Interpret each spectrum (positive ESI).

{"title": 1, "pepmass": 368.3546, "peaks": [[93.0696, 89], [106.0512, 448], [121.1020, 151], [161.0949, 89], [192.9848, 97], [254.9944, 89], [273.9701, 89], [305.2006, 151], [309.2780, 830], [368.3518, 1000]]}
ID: Tentative composition C23H46NO2+. tR 324 s.

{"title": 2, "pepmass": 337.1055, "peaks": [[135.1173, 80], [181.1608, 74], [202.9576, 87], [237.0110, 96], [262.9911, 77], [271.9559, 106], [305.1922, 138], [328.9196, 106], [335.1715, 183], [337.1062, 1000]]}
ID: Low-mass fragments fit 135.1173 C10H15+. tR 324 s.

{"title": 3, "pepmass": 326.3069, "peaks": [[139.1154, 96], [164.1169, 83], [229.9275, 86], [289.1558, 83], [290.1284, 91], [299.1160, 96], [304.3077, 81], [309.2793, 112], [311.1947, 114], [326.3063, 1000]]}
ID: Composition C20H40NO2+; not identified further. tR 355 s.

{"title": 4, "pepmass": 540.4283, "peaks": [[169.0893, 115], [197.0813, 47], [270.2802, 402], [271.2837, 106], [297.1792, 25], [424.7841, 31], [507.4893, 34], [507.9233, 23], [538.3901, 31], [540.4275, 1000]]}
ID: Tentative composition C31H58NO6+. Estimated probability 0.57. tR 359 s.
Assigned peaks: 169.0893 C12H11N+•; 197.0813 C10H13O4+; 270.2802 C17H36NO+; 540.4275 precursor

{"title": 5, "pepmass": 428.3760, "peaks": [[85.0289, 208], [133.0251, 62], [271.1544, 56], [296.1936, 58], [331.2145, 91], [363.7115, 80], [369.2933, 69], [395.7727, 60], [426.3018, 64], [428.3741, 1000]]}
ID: Tentative composition C25H50NO4+. tR 330 s.

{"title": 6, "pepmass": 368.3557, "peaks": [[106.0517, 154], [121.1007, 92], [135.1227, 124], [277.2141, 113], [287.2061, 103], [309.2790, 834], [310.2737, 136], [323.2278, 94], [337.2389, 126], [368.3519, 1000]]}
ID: Tentative composition C23H46NO2+. This scan alone may not settle the call. Estimated probability 0.79. tR 321 s.
Assigned peaks: 309.2790 C20H37O2+ (loss of C3H9N); 310.2737 C19H36NO2+ (loss of C4H10); 368.3519 precursor

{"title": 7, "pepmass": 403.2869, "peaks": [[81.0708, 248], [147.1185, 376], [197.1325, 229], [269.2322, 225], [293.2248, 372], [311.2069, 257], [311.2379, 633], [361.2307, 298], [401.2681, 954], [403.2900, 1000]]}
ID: Low-mass fragments fit 147.1185 C11H15+, 81.0708 C6H9+. tR 342 s.

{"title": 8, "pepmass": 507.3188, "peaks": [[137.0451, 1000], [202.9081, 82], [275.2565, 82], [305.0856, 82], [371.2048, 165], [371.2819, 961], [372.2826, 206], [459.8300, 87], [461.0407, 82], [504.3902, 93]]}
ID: Tentative composition C26H43N4O6+. Estimated probability 0.54. tR 334 s.
Assigned peaks: 137.0451 C4H9O5+; 371.2048 C17H29N3O6+•

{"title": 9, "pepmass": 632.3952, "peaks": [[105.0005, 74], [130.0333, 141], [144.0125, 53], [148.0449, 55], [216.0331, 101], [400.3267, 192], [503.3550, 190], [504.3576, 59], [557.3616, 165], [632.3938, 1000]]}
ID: C31H58N3O8S+; most likely C31H57N3O8S as [M+H]+. No structure assigned. Class: Carboxylic acids and derivatives. Estimated probability 0.90. tR 358 s.
Ranked candidates for C31H57N3O8S [M+H]+: CCCCCCCCCCCCCCCCCCOC(=O)CCSCC(NC(=O)CCC(N)C(=O)O)C(=O)NCC(=O)O (in silico) 0.22; other 0.78
Assigned peaks: 105.0005 C3H5O2S+; 130.0333 C5H8NOS+; 144.0125 C5H6NO2S+; 216.0331 C8H10NO4S+; 400.3267 C23H46NO2S+; 503.3550 C26H51N2O5S+ (loss of C5H7NO3); 557.3616 C29H53N2O6S+ (loss of C2H5NO2); 632.3938 precursor

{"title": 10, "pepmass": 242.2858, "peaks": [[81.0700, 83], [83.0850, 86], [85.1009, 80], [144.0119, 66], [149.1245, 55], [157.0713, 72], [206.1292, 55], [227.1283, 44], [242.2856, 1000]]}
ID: Composition C16H36N+; not identified further. tR 350 s.

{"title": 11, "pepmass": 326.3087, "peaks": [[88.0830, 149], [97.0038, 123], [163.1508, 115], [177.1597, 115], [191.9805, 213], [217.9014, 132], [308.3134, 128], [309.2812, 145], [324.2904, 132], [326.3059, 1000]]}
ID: Tentative composition C20H40NO2+. This scan alone may not settle the call. tR 353 s.

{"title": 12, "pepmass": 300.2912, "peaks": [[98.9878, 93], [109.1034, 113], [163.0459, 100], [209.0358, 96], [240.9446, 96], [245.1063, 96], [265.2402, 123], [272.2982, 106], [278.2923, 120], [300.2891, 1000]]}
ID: Composition C18H38NO2+; not identified further. tR 332 s.

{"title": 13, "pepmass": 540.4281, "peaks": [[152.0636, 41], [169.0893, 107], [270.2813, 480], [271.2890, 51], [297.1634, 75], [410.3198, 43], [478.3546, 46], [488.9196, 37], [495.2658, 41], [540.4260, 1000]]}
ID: Ranked ion formulas (unconfirmed): C31H58NO6+, score 0.35. tR 363 s.

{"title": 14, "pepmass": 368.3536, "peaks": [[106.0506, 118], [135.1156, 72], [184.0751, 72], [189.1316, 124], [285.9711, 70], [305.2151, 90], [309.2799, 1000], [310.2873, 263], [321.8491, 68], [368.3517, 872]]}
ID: Tentative composition C23H46NO2+. Estimated probability 0.80. tR 323 s.
Assigned peaks: 309.2799 C20H37O2+ (loss of C3H9N); 368.3517 precursor

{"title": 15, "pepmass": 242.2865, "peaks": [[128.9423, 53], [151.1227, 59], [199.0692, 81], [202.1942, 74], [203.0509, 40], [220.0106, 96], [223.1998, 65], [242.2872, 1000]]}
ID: Composition C16H36N+; not identified further. This scan alone may not settle the call. tR 352 s.

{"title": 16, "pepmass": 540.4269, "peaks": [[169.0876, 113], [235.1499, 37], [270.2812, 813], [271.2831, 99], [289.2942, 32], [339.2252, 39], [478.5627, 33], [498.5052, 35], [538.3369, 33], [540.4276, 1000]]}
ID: Tentative composition C31H58NO6+. Estimated probability 0.63. tR 360 s.
Assigned peaks: 169.0876 C9H13O3+; 235.1499 C18H19+; 270.2812 C17H36NO+; 540.4276 precursor

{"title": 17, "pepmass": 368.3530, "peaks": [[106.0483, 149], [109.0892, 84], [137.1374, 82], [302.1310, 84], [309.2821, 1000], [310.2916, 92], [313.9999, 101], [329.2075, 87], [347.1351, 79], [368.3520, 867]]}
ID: Tentative composition C23H46NO2+. Estimated probability 0.80. tR 328 s.
Assigned peaks: 309.2821 C20H37O2+ (loss of C3H9N); 368.3520 precursor

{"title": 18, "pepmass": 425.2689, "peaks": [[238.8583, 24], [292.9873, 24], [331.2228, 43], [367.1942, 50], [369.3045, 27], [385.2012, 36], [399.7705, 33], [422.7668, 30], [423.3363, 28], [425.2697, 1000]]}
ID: Tentative composition C25H38NaO4+. Another ion of the same compound would help confirm this. tR 342 s.

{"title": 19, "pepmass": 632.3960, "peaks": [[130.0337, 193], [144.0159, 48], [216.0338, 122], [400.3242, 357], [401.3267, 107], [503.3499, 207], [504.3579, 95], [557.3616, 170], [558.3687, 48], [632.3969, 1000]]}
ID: C31H58N3O8S+; most likely C31H57N3O8S as [M+H]+. No structure assigned. Class: Carboxylic acids and derivatives. Estimated probability 0.90. tR 355 s.
Ranked candidates for C31H57N3O8S [M+H]+: CCCCCCCCCCCCCCCCCCOC(=O)CCSCC(NC(=O)CCC(N)C(=O)O)C(=O)NCC(=O)O (in silico) 0.22; other 0.78
Assigned peaks: 130.0337 C5H8NOS+; 216.0338 C8H10NO4S+; 503.3499 C29H47N2O5+ (loss of C2H11NO3S); 504.3579 C26H50NO8+ (loss of C5H8N2S); 557.3616 C29H53N2O6S+ (loss of C2H5NO2); 632.3969 precursor

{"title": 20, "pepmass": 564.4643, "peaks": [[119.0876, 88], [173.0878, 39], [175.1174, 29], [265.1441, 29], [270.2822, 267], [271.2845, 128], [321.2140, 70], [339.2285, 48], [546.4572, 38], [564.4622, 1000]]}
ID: Tentative composition C34H62NO5+. tR 356 s.

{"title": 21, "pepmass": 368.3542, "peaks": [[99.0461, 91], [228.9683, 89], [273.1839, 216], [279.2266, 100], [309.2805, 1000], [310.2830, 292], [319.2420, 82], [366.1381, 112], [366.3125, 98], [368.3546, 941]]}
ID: Tentative composition C23H46NO2+. Estimated probability 0.79. tR 322 s.
Assigned peaks: 309.2805 C20H37O2+ (loss of C3H9N); 368.3546 precursor

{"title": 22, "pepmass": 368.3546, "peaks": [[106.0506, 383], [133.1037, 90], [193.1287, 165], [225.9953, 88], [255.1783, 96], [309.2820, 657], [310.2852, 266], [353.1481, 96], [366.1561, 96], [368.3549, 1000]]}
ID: Tentative composition C23H46NO2+. tR 325 s.

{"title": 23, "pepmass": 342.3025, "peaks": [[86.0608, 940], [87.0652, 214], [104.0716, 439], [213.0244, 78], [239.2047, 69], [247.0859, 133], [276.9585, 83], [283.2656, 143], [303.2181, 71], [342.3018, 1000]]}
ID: [M+H]+ of C20H39NO3; probably GABA-C16:0, CCCCCCCCCCCCCCCC(=O)NCCCC(=O)O or a near isomer. Estimated probability 0.74. tR 347 s.
Ranked candidates for C20H39NO3 [M+H]+: GABA-C16:0, CCCCCCCCCCCCCCCC(=O)NCCCC(=O)O 0.45; other 0.55
Assigned peaks: 86.0608 C4H8NO+; 104.0716 C4H10NO2+; 283.2656 C18H35O2+ (loss of C2H5NO); 342.3018 precursor

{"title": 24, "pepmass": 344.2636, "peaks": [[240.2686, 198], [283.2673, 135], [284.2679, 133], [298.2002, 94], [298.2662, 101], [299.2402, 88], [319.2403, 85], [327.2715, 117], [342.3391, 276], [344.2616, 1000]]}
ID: Unknown. tR 322 s.

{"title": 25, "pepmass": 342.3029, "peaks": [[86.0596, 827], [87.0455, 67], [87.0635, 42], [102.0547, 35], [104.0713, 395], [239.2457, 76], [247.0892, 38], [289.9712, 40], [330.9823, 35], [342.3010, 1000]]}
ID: [M+H]+ of C20H39NO3; probably GABA-C16:0, CCCCCCCCCCCCCCCC(=O)NCCCC(=O)O or a near isomer. Estimated probability 0.74. tR 346 s.
Ranked candidates for C20H39NO3 [M+H]+: GABA-C16:0, CCCCCCCCCCCCCCCC(=O)NCCCC(=O)O 0.45; other 0.55
Assigned peaks: 86.0596 C4H8NO+; 87.0455 C4H7O2+; 102.0547 C4H8NO2+; 104.0713 C4H10NO2+; 342.3010 precursor

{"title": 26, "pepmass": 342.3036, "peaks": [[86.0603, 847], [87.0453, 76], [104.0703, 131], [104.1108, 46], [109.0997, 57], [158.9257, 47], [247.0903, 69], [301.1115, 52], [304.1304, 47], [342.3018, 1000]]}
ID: [M+H]+ of C20H39NO3; a weak lead is GABA-C16:0, CCCCCCCCCCCCCCCC(=O)NCCCC(=O)O or something close to it. Estimated probability 0.56. tR 344 s.
Ranked candidates for C20H39NO3 [M+H]+: GABA-C16:0, CCCCCCCCCCCCCCCC(=O)NCCCC(=O)O 0.45; other 0.55
Assigned peaks: 86.0603 C4H8NO+; 87.0453 C4H7O2+; 104.0703 C4H10NO2+; 342.3018 precursor

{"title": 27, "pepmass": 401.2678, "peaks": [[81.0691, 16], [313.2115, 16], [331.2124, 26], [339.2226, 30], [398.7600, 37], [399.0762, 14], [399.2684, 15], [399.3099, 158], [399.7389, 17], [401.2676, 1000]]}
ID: Composition C23H38NaO4+; not identified further. Another ion of the same compound would help confirm this. tR 349 s.

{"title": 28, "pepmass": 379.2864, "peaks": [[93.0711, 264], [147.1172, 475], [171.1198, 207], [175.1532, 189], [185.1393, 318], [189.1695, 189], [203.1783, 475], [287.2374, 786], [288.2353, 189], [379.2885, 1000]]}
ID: Tentatively the lipid MG 20:4 (C23H38O4, [M+H]+). tR 348 s.

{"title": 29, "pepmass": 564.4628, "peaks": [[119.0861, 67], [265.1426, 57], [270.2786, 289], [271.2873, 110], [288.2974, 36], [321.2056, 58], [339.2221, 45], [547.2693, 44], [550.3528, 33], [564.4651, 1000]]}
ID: Low-mass fragments fit 119.0861 C9H11+. tR 354 s.

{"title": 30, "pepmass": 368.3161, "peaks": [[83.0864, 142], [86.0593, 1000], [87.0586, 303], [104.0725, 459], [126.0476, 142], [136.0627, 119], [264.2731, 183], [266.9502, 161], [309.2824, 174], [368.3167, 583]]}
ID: Composition C22H42NO3+; not identified further. tR 367 s.

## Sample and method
Organism or sample type: Mus musculus
Instrument: Bruker impact HD (Q-TOF)
Preparation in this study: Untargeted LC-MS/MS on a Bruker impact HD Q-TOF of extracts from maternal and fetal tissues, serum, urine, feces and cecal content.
Material: maternal brain
Time: embryonic day 17.5
Project: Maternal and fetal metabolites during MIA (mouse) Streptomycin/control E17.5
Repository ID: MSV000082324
